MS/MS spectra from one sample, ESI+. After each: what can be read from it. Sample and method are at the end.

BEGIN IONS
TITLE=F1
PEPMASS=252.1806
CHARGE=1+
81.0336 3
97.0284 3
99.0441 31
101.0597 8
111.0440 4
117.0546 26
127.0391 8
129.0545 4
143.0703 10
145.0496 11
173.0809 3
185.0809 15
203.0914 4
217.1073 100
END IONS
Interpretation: No confident formula. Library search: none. tR 3.7 min.

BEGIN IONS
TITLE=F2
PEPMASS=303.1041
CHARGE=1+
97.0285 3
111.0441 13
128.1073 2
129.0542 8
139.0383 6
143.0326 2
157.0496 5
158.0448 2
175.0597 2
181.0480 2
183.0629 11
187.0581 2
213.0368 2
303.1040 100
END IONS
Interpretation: Fragments with one fitting formula: 111.0441 C6H7O2+, 97.0285 C5H5O2+. No confident formula. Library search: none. tR 3.2 min.

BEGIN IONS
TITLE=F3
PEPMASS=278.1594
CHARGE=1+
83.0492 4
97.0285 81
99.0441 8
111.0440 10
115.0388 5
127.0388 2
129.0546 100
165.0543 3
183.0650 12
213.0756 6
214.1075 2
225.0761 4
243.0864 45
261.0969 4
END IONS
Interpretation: Ion formula probably C12H24NO6+. The call may need more than this one scan. tR 4.7 min.
Peaks:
m/z 183.0650 C9H11O4+
m/z 129.0546 C6H9O3+
m/z 115.0388 C5H7O3+
m/z 111.0440 C6H7O2+
m/z 99.0441 C5H7O2+
m/z 97.0285 C5H5O2+

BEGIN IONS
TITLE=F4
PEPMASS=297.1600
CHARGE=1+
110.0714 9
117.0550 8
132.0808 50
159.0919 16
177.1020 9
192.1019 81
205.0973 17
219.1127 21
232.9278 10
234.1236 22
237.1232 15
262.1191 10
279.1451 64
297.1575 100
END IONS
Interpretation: Precursor loses C6H6 to 219.1127. Fragments with one fitting formula: 159.0919 C10H11N2+, 132.0808 C9H10N+. No confident formula. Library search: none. tR 4.3 min.

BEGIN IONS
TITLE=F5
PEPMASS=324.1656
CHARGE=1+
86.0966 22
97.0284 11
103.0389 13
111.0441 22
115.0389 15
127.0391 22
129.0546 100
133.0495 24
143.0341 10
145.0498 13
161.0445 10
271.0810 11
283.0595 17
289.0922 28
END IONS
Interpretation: Fragments with one fitting formula: 115.0389 C5H7O3+, 103.0389 C4H7O3+, 86.0966 C5H12N+. Ranked ion formulas (unconfirmed): C13H26NO8+ 0.46. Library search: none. tR 3.1 min.

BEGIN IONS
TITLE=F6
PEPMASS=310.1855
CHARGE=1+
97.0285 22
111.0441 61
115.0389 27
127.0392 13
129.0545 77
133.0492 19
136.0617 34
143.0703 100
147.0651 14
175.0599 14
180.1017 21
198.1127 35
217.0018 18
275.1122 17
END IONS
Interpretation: Fragments with one fitting formula: 97.0285 C5H5O2+. Ranked ion formulas (unconfirmed): C13H28NO7+ 0.32. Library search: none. tR 4.8 min.

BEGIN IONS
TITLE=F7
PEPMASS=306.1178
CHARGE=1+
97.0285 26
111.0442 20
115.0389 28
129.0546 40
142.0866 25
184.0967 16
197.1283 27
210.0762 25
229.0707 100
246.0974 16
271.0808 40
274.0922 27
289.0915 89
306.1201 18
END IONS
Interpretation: Ion formula probably C12H20NO8+. tR 4.7 min.
Peaks:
m/z 306.1201 C12H20NO8+ precursor
m/z 289.0915 C12H17O8+
m/z 274.0922 C11H16NO7+
m/z 271.0808 C12H15O7+
m/z 246.0974 C10H16NO6+
m/z 229.0707 C10H13O6+
m/z 210.0762 C10H12NO4+
m/z 184.0967 C9H14NO3+
m/z 129.0546 C6H9O3+
m/z 115.0389 C5H7O3+
m/z 111.0442 C6H7O2+
m/z 97.0285 C5H5O2+

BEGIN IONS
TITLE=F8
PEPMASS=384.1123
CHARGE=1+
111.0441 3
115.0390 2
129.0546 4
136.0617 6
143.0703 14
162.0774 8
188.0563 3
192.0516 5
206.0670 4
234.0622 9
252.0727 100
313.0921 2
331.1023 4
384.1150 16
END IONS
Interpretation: Likely formula C14H17N5O8 ([M+H]+, ion C14H18N5O8+). tR 4.3 min.
Candidates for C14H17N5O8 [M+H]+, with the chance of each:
S-N6-succinyladenosine, O=C(O)CC(Nc1ncnc2c1ncn2C1OC(CO)C(O)C1O)C(=O)O (0.22)
not listed (0.78)
Peaks:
m/z 384.1150 C14H18N5O8+ precursor
m/z 252.0727 C9H10N5O4+
m/z 192.0516 C7H6N5O2+
m/z 162.0774 C7H8N5+
m/z 143.0703 C7H11O3+
m/z 136.0617 C5H6N5+

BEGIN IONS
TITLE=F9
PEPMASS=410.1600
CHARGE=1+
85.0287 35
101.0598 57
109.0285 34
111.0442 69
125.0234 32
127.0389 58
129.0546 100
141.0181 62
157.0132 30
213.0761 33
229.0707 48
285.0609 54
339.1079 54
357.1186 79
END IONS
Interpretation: Fragments with one fitting formula: 125.0234 C6H5O3+, 111.0442 C6H7O2+, 109.0285 C6H5O2+, 101.0598 C5H9O2+, 85.0287 C4H5O2+. No confident formula. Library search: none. tR 4.9 min.

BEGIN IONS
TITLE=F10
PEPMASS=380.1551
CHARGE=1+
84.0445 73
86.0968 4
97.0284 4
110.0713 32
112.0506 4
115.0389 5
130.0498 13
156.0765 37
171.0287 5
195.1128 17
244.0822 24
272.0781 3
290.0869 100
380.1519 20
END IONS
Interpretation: Fragments with one fitting formula: 156.0765 C6H10N3O2+, 130.0498 C5H8NO3+, 110.0713 C5H8N3+, 84.0445 C4H6NO+. No confident formula. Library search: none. tR 4.0 min.

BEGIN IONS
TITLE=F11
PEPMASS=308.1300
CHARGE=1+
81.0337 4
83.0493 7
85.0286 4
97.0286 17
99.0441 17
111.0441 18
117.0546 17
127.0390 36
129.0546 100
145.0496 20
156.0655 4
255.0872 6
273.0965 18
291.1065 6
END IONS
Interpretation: Fragments with one fitting formula: 127.0390 C6H7O3+, 117.0546 C5H9O3+, 111.0441 C6H7O2+, 99.0441 C5H7O2+, 97.0286 C5H5O2+, 83.0493 C5H7O+. Ranked ion formulas (unconfirmed): C16H22NO3S+ 0.12. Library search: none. tR 3.4 min.

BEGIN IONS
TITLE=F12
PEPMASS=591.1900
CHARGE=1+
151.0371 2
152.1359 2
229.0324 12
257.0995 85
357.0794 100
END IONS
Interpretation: Ranked ion formulas (unconfirmed): C23H36NaO16+ 0.77. If right, neutral C23H36O16, [M+Na]+. If C23H36NaO16+: main product ions: 357.0794 C13H18NaO10+, 257.0995 C10H18NaO6+, 229.0324 C7H10NaO7+. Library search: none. tR 3.2 min.

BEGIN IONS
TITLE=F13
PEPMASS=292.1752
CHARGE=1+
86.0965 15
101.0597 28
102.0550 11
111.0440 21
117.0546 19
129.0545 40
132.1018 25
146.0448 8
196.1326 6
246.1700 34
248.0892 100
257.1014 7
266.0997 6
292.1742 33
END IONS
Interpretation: Ion formula probably C13H26NO6+. tR 5.0 min.
Peaks:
m/z 292.1742 C13H26NO6+ precursor
m/z 246.1700 C12H24NO4+
m/z 196.1326 C11H18NO2+
m/z 146.0448 C5H8NO4+
m/z 132.1018 C6H14NO2+
m/z 129.0545 C6H9O3+
m/z 117.0546 C5H9O3+
m/z 111.0440 C6H7O2+
m/z 102.0550 C4H8NO2+
m/z 101.0597 C5H9O2+
m/z 86.0965 C5H12N+

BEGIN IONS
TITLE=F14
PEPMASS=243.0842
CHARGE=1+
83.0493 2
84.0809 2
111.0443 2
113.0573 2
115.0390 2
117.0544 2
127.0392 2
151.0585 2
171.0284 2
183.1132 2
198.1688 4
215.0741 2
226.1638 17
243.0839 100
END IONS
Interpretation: Fragments with one fitting formula: 117.0544 C5H9O3+, 115.0390 C5H7O3+, 84.0809 C5H10N+, 83.0493 C5H7O+. No confident formula. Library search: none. tR 3.4 min.

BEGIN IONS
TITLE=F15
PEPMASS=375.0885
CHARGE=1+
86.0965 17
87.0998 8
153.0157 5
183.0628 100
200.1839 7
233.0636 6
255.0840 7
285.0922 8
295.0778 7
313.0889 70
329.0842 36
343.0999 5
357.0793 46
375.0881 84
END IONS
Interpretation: Precursor loses H2O to 357.0793, CH2O2 to 329.0842. Fragments with one fitting formula: 86.0965 C5H12N+. No confident formula. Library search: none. tR 4.7 min.

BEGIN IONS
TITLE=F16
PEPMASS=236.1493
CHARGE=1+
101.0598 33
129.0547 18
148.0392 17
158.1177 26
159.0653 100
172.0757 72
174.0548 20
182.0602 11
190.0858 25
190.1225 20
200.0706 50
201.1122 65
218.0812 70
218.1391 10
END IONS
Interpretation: Ion formula probably C10H22NO5+. tR 4.6 min.

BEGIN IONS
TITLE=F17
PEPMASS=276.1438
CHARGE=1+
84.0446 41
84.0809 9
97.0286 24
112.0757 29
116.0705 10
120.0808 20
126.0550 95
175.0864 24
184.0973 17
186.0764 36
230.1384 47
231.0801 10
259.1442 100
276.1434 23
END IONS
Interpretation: Ion formula probably C12H22NO6+. tR 3.7 min.
Peaks:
m/z 276.1434 C12H22NO6+ precursor
m/z 230.1384 C11H20NO4+
m/z 186.0764 C8H12NO4+
m/z 184.0973 C9H14NO3+
m/z 126.0550 C6H8NO2+
m/z 120.0808 C8H10N+
m/z 116.0705 C5H10NO2+
m/z 112.0757 C6H10NO+
m/z 97.0286 C5H5O2+
m/z 84.0809 C5H10N+
m/z 84.0446 C4H6NO+

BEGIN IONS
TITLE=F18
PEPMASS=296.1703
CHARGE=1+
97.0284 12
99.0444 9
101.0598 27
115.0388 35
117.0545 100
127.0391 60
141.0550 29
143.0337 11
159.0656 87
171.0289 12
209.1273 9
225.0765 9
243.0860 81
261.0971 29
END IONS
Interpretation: Fragments with one fitting formula: 117.0545 C5H9O3+, 101.0598 C5H9O2+. No confident formula. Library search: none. tR 3.6 min.

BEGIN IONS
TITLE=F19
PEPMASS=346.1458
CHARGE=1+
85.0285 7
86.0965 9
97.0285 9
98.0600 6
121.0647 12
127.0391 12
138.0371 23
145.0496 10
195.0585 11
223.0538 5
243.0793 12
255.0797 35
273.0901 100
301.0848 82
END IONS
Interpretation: Fragments with one fitting formula: 127.0391 C6H7O3+, 97.0285 C5H5O2+, 86.0965 C5H12N+, 85.0285 C4H5O2+. No confident formula. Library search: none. tR 5.0 min.

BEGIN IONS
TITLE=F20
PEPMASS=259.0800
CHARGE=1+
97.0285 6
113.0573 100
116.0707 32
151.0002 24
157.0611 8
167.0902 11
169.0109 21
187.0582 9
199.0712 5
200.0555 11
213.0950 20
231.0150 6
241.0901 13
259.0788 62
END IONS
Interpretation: Likely formula C9H16O7 ([M+Na]+, ion C9H16NaO7+). Another ion of the same compound would help confirm this. tR 3.5 min.
Peaks:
m/z 259.0788 C9H16NaO7+ precursor
m/z 187.0582 C6H12NaO5+
m/z 169.0109 C5H6NaO5+
m/z 113.0573 C4H10NaO2+
m/z 97.0285 C5H5O2+

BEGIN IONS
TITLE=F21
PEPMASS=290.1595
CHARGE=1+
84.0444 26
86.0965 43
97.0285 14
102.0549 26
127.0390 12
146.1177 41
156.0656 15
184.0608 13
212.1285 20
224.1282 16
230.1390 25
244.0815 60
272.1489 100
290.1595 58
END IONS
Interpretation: Ion formula probably C13H24NO6+. tR 4.0 min.
Peaks:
m/z 290.1595 C13H24NO6+ precursor
m/z 272.1489 C13H22NO5+
m/z 230.1390 C11H20NO4+
m/z 224.1282 C12H18NO3+
m/z 212.1285 C11H18NO3+
m/z 156.0656 C7H10NO3+
m/z 146.1177 C7H16NO2+
m/z 127.0390 C6H7O3+
m/z 102.0549 C4H8NO2+
m/z 97.0285 C5H5O2+
m/z 86.0965 C5H12N+
m/z 84.0444 C4H6NO+

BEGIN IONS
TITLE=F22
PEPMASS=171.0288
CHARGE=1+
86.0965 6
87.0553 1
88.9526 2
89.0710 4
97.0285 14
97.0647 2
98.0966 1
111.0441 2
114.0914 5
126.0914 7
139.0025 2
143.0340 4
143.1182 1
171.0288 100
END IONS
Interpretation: Precursor loses CO to 143.0340, CH4O to 139.0025, C2H2O3 to 97.0285. Fragments with one fitting formula: 97.0285 C5H5O2+. No confident formula. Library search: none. tR 4.1 min.

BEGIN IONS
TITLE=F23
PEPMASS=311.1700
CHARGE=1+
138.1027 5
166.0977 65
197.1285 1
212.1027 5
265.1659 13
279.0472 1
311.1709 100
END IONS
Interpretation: Ranked ion formulas (unconfirmed): C14H23N4O4+ 0.28. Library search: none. tR 4.3 min.

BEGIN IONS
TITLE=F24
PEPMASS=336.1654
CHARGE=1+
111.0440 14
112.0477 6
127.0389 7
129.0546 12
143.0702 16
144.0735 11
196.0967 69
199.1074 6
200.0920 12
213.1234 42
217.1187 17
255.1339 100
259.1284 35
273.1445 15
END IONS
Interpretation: Ion formula probably C13H23N5NaO4+. Another ion of the same compound would help confirm this. tR 3.3 min.
Peaks:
m/z 255.1339 C12H19N2O4+
m/z 217.1187 C9H17N2O4+
m/z 213.1234 C10H17N2O3+
m/z 200.0920 C9H14NO4+
m/z 199.1074 C9H15N2O3+
m/z 196.0967 C10H14NO3+
m/z 144.0735 C3H11N3NaO2+
m/z 143.0702 C7H11O3+
m/z 129.0546 C6H9O3+
m/z 127.0389 C6H7O3+
m/z 111.0440 C6H7O2+

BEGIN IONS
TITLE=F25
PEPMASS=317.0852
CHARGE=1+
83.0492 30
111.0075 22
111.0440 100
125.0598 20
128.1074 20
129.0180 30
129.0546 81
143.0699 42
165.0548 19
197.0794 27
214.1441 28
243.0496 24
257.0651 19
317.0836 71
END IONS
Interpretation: Precursor loses C2H4O2 to 257.0651. Fragments with one fitting formula: 125.0598 C7H9O2+, 111.0075 C5H3O3+, 83.0492 C5H7O+. No confident formula. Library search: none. tR 3.3 min.

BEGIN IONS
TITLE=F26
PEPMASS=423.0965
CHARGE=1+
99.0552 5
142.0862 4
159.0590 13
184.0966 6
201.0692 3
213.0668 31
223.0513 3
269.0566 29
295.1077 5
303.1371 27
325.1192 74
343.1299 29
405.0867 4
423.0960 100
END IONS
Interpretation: Likely S-acetylphosphopantotheine, CC(=O)SCCNC(=O)CCNC(=O)C(O)C(C)(C)COP(=O)(O)O (C13H25N2O8PS, [M+Na]+). Class: Carboxylic acids and derivatives. tR 4.8 min.
Candidates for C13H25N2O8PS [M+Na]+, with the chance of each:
S-acetylphosphopantotheine, CC(=O)SCCNC(=O)CCNC(=O)C(O)C(C)(C)COP(=O)(O)O (0.74)
not listed (0.26)
Peaks:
m/z 423.0960 C13H25N2NaO8PS+ precursor
m/z 405.0867 C13H23N2NaO7PS+
m/z 343.1299 C13H24N2NaO5S+
m/z 325.1192 C13H22N2NaO4S+
m/z 295.1077 C12H20N2NaO3S+
m/z 201.0692 C8H13N2O2S+
m/z 184.0966 C9H14NO3+
m/z 159.0590 C6H11N2OS+
m/z 142.0862 C7H12NO2+
m/z 99.0552 C4H7N2O+

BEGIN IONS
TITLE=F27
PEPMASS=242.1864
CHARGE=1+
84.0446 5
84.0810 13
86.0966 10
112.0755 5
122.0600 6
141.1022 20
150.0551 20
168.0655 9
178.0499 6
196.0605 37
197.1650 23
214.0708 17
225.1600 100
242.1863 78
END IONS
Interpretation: Likely formula C12H23N3O2 ([M+H]+, ion C12H24N3O2+). tR 3.3 min.
Candidates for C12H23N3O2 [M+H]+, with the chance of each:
3-(4-aminobutyl)-6-(2-methylpropyl)piperazine-2,5-dione, CC(C)CC1NC(=O)C(CCCCN)NC1=O (0.34)
3-(4-aminobutyl)-6-[(2S)-butan-2-yl]piperazine-2,5-dione, CCC(C)C1NC(=O)C(CCCCN)NC1=O (in silico) (0.05)
not listed (0.61)
Peaks:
m/z 242.1863 C12H24N3O2+ precursor
m/z 225.1600 C12H21N2O2+
m/z 197.1650 C11H21N2O+
m/z 141.1022 C7H13N2O+
m/z 122.0600 C7H8NO+
m/z 112.0755 C6H10NO+
m/z 86.0966 C5H12N+
m/z 84.0810 C5H10N+
m/z 84.0446 C4H6NO+

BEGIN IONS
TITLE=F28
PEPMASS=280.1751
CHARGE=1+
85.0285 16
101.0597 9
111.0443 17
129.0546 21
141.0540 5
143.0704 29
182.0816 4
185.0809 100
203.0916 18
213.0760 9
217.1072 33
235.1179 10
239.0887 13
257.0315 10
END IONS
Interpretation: Ion formula probably C12H26NO6+. tR 4.8 min.
Peaks:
m/z 235.1179 C10H19O6+
m/z 217.1072 C10H17O5+
m/z 203.0916 C9H15O5+
m/z 185.0809 C9H13O4+
m/z 182.0816 C9H12NO3+
m/z 143.0704 C7H11O3+
m/z 141.0540 C7H9O3+
m/z 129.0546 C6H9O3+
m/z 111.0443 C6H7O2+
m/z 101.0597 C5H9O2+
m/z 85.0285 C4H5O2+

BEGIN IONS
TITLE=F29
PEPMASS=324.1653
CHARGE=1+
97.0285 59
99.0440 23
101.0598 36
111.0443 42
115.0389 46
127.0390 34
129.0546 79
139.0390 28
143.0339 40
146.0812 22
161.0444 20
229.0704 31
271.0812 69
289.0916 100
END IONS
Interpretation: Fragments with one fitting formula: 146.0812 C6H12NO3+, 115.0389 C5H7O3+, 111.0443 C6H7O2+, 101.0598 C5H9O2+, 97.0285 C5H5O2+. No confident formula. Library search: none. tR 3.8 min.

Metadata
Species: Serratia plymuthica
Instrument: Q-Exactive
Preparation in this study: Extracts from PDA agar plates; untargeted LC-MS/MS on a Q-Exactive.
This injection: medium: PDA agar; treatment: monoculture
Study: Fusarium - Serratia Interaction
